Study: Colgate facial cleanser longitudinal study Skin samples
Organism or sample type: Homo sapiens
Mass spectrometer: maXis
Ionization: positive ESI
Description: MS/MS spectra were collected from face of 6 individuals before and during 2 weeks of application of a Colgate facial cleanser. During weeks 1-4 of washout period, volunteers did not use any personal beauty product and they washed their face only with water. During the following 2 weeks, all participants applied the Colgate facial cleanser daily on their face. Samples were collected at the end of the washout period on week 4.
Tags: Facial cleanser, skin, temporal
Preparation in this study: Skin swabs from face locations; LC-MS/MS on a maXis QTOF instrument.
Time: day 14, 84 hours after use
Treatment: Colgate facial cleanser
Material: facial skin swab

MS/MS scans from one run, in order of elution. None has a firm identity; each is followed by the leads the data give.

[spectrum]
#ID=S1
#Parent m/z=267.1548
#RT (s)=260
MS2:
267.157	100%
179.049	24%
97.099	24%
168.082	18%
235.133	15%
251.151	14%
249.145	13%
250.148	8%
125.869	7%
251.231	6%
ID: Tentative composition C13H24NaO4+. This scan alone may not settle the call.

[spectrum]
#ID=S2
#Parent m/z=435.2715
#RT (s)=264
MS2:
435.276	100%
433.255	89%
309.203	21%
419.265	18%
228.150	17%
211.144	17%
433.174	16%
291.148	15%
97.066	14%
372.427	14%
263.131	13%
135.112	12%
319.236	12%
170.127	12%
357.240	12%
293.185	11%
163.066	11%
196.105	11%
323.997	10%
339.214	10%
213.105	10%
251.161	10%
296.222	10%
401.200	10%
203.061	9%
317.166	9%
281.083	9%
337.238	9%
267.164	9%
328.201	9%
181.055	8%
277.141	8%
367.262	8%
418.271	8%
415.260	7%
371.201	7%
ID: Tentative composition C25H39O6+. This scan alone may not settle the call.

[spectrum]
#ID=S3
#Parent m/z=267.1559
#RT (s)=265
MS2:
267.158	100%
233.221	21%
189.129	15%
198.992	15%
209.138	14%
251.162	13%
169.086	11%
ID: Tentative composition C13H24NaO4+. This scan alone may not settle the call.

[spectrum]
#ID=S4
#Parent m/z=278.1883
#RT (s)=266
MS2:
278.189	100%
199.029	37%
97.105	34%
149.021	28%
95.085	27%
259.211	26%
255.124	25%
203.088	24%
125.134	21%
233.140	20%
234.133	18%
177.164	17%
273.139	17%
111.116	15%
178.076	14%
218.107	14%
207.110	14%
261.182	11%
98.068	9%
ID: Tentative composition C20H24N+. This scan alone may not settle the call.

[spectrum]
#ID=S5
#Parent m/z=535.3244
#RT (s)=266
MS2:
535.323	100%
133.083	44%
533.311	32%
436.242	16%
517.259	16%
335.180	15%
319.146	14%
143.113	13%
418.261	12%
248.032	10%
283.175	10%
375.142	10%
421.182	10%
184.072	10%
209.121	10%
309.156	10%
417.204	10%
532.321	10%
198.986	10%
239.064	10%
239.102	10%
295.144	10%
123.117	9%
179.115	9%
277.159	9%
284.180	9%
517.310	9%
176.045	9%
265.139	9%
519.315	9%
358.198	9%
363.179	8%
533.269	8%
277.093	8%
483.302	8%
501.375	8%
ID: Mass differences fit H2O to 517.310. Fragments with one fitting formula: 123.117 C9H15+.

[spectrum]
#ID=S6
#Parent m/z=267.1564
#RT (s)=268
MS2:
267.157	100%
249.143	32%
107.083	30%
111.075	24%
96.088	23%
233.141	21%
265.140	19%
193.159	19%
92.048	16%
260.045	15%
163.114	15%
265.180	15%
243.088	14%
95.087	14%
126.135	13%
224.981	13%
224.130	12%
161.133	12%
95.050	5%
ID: Tentative composition C15H23O4+. This scan alone may not settle the call. Much of the strong signal is not assigned to this ion.

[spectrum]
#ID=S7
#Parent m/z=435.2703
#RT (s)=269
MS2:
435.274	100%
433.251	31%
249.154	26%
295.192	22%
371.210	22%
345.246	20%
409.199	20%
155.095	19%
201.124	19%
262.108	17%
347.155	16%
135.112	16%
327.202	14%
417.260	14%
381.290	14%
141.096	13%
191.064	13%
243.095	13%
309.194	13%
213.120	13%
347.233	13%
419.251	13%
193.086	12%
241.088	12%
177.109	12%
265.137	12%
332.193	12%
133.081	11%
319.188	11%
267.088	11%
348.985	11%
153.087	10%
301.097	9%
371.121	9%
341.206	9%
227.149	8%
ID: Tentative composition C25H39O6+. This scan alone may not settle the call. Much of the strong signal is not assigned to this ion.

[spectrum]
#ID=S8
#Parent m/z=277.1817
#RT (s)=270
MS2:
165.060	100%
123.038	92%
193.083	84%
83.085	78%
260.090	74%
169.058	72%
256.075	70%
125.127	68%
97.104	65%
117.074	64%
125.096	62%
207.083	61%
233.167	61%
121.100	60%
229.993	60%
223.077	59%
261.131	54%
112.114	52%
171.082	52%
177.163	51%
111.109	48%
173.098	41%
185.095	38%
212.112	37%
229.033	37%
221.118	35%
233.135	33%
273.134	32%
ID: Tentative composition C14H29O3S+. This scan alone may not settle the call. Much of the strong signal is not assigned to this ion.

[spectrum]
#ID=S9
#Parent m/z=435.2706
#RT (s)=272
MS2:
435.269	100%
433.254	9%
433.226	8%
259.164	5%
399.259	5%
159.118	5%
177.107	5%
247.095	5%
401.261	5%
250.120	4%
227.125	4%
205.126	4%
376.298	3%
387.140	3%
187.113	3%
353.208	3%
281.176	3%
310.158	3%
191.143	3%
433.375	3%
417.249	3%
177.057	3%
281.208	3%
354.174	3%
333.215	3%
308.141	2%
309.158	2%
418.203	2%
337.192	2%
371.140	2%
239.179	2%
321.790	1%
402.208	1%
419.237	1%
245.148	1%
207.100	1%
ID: Tentative composition C25H39O6+. This scan alone may not settle the call.

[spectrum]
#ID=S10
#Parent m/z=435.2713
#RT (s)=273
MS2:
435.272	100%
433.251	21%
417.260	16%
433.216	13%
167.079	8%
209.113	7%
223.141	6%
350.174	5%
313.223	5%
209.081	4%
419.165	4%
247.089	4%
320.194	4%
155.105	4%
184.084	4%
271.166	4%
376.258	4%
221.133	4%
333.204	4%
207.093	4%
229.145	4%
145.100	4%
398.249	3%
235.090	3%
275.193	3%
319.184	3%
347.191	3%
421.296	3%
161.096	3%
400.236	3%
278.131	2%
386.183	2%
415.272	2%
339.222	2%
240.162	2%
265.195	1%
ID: Tentative composition C25H39O6+. This scan alone may not settle the call.

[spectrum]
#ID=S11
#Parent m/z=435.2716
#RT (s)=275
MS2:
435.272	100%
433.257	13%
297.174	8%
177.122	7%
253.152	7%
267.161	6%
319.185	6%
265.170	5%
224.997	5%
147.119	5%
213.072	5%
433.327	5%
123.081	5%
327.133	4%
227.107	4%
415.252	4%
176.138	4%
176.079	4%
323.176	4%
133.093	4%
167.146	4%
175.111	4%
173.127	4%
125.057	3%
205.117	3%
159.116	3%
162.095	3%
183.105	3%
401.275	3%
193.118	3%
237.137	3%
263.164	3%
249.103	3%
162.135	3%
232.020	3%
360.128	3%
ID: Tentative composition C25H39O6+. This scan alone may not settle the call.

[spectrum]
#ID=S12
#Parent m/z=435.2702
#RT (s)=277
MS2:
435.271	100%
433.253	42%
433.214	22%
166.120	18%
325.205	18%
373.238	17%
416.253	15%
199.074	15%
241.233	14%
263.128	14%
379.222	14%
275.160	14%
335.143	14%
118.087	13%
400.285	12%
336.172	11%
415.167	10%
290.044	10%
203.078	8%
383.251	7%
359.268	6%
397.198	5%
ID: Tentative composition C25H39O6+. This scan alone may not settle the call.

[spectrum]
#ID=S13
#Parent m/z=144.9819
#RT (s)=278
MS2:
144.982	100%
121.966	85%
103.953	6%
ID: Tentative composition C5H2N2NaS+. This scan alone may not settle the call.

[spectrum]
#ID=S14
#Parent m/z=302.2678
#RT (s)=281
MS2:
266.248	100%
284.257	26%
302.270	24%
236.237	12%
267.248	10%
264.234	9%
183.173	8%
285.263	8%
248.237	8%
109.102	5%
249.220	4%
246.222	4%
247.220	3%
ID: Tentatively the lipid SPB 17:1;O3 (C17H35NO3, [M+H]+). (p = 0.66).
Peaks:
109.102 = C8H13+ loss of C9H23NO3
183.173 = C12H23O+ loss of C5H13NO2
236.237 = C16H30N+ loss of CH6O3
248.237 = C17H30N+ loss of 3 H2O
249.220 = C17H29O+ loss of 2 H2O + NH3
266.248 = C17H32NO+ loss of 2 H2O
284.257 = C17H34NO2+ loss of H2O
302.270 = C17H36NO3+ (precursor)

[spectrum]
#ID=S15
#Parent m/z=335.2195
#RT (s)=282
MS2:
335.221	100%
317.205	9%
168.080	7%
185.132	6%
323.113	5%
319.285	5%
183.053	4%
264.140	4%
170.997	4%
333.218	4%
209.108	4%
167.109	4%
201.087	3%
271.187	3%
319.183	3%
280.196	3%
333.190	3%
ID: Tentative composition C20H31O4+. This scan alone may not settle the call.

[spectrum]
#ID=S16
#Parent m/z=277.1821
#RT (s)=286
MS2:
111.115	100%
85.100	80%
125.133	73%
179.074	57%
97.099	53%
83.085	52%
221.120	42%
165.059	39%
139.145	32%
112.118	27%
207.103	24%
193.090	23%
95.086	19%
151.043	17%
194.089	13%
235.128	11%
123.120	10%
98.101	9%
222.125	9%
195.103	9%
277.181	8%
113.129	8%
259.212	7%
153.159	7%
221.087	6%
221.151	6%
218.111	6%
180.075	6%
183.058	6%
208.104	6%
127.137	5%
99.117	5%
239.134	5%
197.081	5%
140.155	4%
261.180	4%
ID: Tentative composition C14H29O3S+. This scan alone may not settle the call. (p = 0.85).
Ranked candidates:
sodium-tetradecyl-sulfate, CCCCC(CC)CCC(CC(C)C)OS(=O)(=O)O as [M+H-H2O]+ (6%)
1,2-bis(2-methylpropyl)cyclohexane-1-sulfonic acid, CC(C)CC1CCCCC1(CC(C)C)S(=O)(=O)O as [M+H]+ (5%)
not listed (89%)
Peaks:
83.085 = C6H11+ loss of C8H18O3S
85.100 = C6H13+ loss of C8H16O3S
95.086 = C7H11+ loss of C7H18O3S
99.117 = C7H15+ loss of C7H14O3S
111.115 = C8H15+ loss of C6H14O3S
125.133 = C9H17+ loss of C5H12O3S
179.074 = C7H15O3S+ loss of C7H14
193.090 = C8H17O3S+ loss of C6H12
207.103 = C9H19O3S+ loss of C5H10
221.120 = C10H21O3S+ loss of C4H8
277.181 = C14H29O3S+ (precursor)
